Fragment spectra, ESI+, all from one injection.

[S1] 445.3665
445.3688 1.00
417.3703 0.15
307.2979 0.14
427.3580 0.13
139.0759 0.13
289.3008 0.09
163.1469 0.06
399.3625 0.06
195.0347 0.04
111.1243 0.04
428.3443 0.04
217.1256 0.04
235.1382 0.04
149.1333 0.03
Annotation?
The ion is C29H49O3+. A better scan would help confirm this. Elutes at 5.1 min.

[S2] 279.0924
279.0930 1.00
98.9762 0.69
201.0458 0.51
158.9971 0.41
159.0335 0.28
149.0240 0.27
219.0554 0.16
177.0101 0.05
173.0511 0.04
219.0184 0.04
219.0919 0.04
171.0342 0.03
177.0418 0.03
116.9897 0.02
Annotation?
The ion is C18H16OP+. Some main peaks are unassigned, so the spectrum may be mixed. Elutes at 5.1 min.

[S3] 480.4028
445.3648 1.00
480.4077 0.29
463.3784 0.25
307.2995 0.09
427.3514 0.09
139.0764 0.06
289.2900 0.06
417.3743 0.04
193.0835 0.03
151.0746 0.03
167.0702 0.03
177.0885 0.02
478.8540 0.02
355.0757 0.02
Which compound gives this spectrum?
The ion is C29H54NO4+. This ion alone may not settle the call. Elutes at 5.1 min.

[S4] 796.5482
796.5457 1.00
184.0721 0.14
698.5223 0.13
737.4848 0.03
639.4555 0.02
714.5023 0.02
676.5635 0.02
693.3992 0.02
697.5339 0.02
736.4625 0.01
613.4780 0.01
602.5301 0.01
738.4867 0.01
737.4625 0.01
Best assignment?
Best ion formula, uncertain: C44H79NO9P+. Elutes at 5.1 min.

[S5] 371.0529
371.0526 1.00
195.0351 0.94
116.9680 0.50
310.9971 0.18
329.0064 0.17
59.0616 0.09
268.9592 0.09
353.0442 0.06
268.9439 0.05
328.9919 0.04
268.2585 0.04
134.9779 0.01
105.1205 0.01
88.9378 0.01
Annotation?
Reads as metal adduct ion. A better scan would help confirm this. Estimated probability 0.75. Elutes at 5.2 min.

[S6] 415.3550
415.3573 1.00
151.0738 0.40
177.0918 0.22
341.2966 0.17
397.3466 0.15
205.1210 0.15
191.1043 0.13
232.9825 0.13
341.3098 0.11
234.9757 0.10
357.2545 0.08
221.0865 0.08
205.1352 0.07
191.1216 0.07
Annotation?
The ion is C28H47O2+. A better scan would help confirm this. Elutes at 5.2 min.

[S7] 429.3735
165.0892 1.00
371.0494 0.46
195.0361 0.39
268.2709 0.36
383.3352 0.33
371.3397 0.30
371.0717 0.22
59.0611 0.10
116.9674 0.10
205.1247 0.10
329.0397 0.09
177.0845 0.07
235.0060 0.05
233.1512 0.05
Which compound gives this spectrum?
Best ion formula, uncertain: C29H49O2+. This ion alone may not settle the call. Some main peaks are unassigned, so the spectrum may be mixed. Elutes at 5.2 min.

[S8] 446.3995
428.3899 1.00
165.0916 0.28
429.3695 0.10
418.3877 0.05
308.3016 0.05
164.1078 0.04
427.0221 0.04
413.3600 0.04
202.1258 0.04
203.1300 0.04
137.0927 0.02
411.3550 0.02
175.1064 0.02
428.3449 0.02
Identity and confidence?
Precursor loses H2O to 428.3899. Ranked ion formulas (unconfirmed): C29H52NO2+, score 0.95. The first would be C29H51NO2 as [M+H]+. Under C29H52NO2+: main product ions: 428.3899 C29H50NO+, 165.0916 C10H13O2+, 164.1078 C10H14NO+. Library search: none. Elutes at 5.2 min.

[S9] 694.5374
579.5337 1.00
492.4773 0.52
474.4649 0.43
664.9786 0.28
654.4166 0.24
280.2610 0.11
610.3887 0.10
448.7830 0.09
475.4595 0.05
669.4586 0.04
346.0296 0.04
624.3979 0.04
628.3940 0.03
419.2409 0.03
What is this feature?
Best ion formula, uncertain: C37H77NO8P+. A better scan would help confirm this. Elutes at 5.2 min.

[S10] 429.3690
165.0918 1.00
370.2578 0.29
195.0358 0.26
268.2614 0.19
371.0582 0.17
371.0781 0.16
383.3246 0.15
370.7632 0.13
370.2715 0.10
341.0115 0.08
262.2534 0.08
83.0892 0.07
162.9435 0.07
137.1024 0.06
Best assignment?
Best ion formula, uncertain: C29H49O2+. A better scan would help confirm this. Elutes at 5.3 min.

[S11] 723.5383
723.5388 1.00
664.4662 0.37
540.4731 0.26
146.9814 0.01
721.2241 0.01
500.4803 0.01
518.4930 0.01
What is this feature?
Tentatively the lipid SM 34:2;O2 (C39H77N2O6P, [M+Na]+). Estimated probability 0.55. Elutes at 5.3 min.
Assigned peaks: 664.4662 C36H68NNaO6P+ (loss of C3H9N) | 723.5388 precursor

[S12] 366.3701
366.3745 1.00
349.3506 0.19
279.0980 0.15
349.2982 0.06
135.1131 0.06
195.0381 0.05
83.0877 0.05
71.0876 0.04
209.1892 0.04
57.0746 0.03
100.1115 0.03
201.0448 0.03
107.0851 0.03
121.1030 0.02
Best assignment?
Small ions: 100.1115 C6H14N+. No formula scored well. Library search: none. Elutes at 5.5 min.

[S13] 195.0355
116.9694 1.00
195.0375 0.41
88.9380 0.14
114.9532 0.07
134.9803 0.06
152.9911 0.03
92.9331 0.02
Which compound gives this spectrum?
Reads as inorganic or metal-containing ion. Estimated probability 0.80. Elutes at 5.6 min.

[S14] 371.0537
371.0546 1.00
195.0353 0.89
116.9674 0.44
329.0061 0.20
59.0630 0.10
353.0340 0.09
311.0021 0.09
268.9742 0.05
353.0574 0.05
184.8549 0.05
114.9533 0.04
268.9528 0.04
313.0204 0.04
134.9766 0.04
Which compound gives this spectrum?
Reads as metal adduct ion. Estimated probability 0.78. Elutes at 5.6 min.

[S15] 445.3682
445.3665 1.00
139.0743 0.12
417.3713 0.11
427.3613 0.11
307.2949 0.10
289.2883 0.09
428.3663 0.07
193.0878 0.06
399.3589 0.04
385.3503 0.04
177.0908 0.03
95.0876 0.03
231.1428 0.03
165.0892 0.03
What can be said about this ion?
Best ion formula, uncertain: C29H49O3+. A better scan would help confirm this. Elutes at 5.6 min.

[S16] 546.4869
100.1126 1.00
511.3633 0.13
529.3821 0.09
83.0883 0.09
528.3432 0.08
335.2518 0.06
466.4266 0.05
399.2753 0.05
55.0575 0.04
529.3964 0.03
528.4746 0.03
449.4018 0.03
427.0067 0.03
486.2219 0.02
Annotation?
Ranked ion formulas (unconfirmed): C35H64NO3+, score 0.60. The first would be C35H63NO3 as [M+H]+. Under C35H64NO3+: fragments: 466.4266 C29H56NO3+, 100.1126 C6H14N+. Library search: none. Elutes at 5.6 min.

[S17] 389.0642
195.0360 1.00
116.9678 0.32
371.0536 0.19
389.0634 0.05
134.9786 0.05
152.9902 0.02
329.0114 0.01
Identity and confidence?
The ion at 195.0360 would be the monomer if this is a proton-bound dimer. Precursor loses H2O to 371.0536. No formula scored well. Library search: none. Elutes at 5.7 min.

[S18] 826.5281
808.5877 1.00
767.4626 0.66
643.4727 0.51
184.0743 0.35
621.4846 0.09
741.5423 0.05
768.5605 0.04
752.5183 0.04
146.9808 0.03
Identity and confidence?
The ion is C46H78NNaO8P+. Class: Glycerophospholipids. Estimated probability 0.99. Elutes at 5.7 min.
Assigned peaks: 767.4626 C43H69NaO8P+ (loss of C3H9N)

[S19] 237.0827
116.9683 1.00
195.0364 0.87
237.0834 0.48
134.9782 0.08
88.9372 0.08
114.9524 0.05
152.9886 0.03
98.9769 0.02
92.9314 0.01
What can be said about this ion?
Reads as calcium adduct ion (CaC8H21O3S+). Estimated probability 0.93. Elutes at 5.7 min.

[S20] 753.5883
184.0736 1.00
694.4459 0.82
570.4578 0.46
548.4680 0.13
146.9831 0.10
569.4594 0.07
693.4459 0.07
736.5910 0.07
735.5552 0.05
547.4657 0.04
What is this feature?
Ion C43H82N2O6P+, likely [M+H]+ of C43H81N2O6P; structure open. Elutes at 5.7 min.

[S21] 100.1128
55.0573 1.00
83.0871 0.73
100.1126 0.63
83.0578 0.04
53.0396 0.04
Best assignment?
The ion is C6H14N+. Elutes at 5.7 min.

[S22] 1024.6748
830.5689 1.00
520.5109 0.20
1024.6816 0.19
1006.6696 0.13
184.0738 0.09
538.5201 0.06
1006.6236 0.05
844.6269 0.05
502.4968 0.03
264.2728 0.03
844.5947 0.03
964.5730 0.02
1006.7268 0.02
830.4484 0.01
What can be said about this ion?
[M+H]+ of C52H97NO18; a weak lead is iGb3Cer d18:1/16:0, CCCCCCCCCCCCCC=CC(O)C(COC1OC(CO)C(OC2OC(CO)C(O)C(OC3OC(CO)C(O)C(O)C3O)C2O)C(O)C1O)NC(=O)CCCCCCCCCCCCCCC or something close to it. Class: Sphingolipids. A better scan would help confirm this. Estimated probability 0.52. Elutes at 5.8 min.
Assigned peaks: 830.5689 C44H80NO13+ (loss of C8H18O5) | 844.6269 C50H86NO9+ (loss of C2H12O9) | 1006.6696 C52H96NO17+ (loss of H2O) | 1024.6816 precursor

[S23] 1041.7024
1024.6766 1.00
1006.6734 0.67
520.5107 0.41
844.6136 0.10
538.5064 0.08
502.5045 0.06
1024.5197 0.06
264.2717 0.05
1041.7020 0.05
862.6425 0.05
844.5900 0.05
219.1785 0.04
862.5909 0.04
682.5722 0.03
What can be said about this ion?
Ion C52H101N2O18+, likely [M+NH4]+ of C52H97NO18; structure open. Class: Sphingolipids. Estimated probability 0.96. Elutes at 5.8 min.
Structure candidates for C52H97NO18 [M+NH4]+, most likely first: CCCCCCCCCCCCCC=CC(O)C(COC1OC(CO)C(OC2OC(CO)C(OC3OC(CO)C(O)C(O)C3O)C(O)C2O)C(O)C1O)NC(=O)CCCCCCCCCCCCCCC 0.30 | iGb3Cer d18:0/16:1, CCCCCCCCCC=CCCCCC(=O)NC(COC1OC(CO)C(OC2OC(CO)C(O)C(OC3OC(CO)C(O)C(O)C3O)C2O)C(O)C1O)C(O)CCCCCCCCCCCCCCC 0.09 | CCCCCCCCCCCCCC=CC(O)C(COC1OC(COC2OC(COC3OC(CO)C(O)C(O)C3O)C(O)C(O)C2O)C(O)C(O)C1O)NC(=O)CCCCCCCCCCCCCCC 0.06 | CCCCCCCCCCC=CCCCCCCCCCCCC(=O)NC(COC1OC(CO)C(OC2OC(CO)C(OC3OC(CO)C(O)C(O)C3O)C(O)C2O)C(O)C1O)C(O)CCCCCCC 0.03 | none of these 0.52
Assigned peaks: 844.6136 C46H86NO12+ (loss of C6H15NO6) | 862.6425 C50H88NO10+ (loss of C2H13NO8) | 1006.6734 C52H96NO17+ (loss of H2O + NH3) | 1024.6766 C52H98NO18+ (loss of NH3) | 1041.7020 precursor

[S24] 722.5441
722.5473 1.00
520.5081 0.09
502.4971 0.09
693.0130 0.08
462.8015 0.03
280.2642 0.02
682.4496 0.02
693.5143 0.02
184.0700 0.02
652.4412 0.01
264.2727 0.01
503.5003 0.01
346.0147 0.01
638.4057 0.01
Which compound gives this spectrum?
Best ion formula, uncertain: C40H78NNaO6P+. This ion alone may not settle the call. Estimated probability 0.83. Elutes at 5.9 min.
Assigned peaks: 280.2642 C18H34NO+ | 722.5473 precursor

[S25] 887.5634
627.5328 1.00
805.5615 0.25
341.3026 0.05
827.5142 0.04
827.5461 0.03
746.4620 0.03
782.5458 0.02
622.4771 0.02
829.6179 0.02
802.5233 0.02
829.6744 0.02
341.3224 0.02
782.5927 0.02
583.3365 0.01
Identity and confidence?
Tentatively the lipid PI 38:4 (C47H83O13P, [M+H]+). Estimated probability 0.58. Elutes at 6.0 min.
Assigned peaks: 627.5328 C41H71O4+ | 805.5615 C43H82O11P+ (loss of C4H2O2) | 827.5142 C44H76O12P+ (loss of C3H8O)

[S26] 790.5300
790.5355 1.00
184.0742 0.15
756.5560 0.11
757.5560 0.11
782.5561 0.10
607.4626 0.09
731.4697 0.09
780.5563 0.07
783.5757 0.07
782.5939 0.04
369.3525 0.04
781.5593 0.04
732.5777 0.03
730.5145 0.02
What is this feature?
Best ion formula, uncertain: C43H78NNaO8P+. A better scan would help confirm this. Elutes at 6.0 min.

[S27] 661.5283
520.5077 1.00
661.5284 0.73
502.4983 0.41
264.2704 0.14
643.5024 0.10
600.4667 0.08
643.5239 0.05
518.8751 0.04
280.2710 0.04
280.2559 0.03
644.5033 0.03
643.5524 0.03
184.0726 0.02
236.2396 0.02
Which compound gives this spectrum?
Probably PE-Cer 34:1;O2, C36H73N2O6P, as [M+H]+. Estimated probability 0.72. Elutes at 6.0 min.
Assigned peaks: 264.2704 C18H34N+ | 502.4983 C34H64NO+ (loss of C2H10NO5P) | 520.5077 C34H66NO2+ (loss of C2H8NO4P) | 661.5284 precursor

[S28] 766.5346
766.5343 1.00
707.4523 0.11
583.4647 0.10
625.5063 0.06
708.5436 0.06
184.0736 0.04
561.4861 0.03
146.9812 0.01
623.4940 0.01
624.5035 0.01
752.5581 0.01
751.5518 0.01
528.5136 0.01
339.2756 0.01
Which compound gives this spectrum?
The ion is C41H78NNaO8P+. Elutes at 6.1 min.

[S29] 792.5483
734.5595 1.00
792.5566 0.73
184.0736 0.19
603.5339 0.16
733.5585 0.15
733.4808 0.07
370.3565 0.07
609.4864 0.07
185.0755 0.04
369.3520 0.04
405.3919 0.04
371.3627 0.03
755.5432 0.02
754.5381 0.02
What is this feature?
Best ion formula, uncertain: C43H80NNaO8P+. Elutes at 6.1 min.

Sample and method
Source: Homo sapiens
Material: fasted plasma
Method: positive mode QTOF
Clinical group: bipolar disorder (type I)
Title: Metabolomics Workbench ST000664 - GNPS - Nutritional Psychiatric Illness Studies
